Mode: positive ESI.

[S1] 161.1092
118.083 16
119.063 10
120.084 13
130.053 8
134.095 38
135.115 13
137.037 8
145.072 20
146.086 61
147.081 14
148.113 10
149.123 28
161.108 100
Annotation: Ion formula probably C10H13N2+. A better scan would help confirm this. Some main peaks are unassigned, so the spectrum may be mixed. Retention 813 s.

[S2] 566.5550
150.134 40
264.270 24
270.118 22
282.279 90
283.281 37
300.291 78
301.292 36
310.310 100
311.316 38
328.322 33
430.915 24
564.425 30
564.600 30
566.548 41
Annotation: Ion formula probably C36H72NO3+. Retention 836 s.

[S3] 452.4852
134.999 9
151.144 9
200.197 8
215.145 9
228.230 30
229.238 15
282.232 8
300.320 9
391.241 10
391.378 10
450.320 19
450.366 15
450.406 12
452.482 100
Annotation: Ion formula probably C30H62NO+. Retention 836 s.

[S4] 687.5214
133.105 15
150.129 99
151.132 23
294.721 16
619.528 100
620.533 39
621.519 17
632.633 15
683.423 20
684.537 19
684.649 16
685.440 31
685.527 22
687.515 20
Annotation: Low-mass fragments fit 150.129 C10H16N+. Retention 848 s.

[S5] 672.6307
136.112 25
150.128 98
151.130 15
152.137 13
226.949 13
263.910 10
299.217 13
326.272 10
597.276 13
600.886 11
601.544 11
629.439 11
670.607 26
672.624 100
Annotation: Ion formula probably C42H83NNaO3+. Another ion of the same compound would help confirm this. Retention 871 s.

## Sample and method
Sample origin: Lactobacillus fermentum
Instrument: maXis
Sample metadata: material: biofilm extract
Dataset: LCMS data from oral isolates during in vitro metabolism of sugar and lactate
Tags: oral bacteria
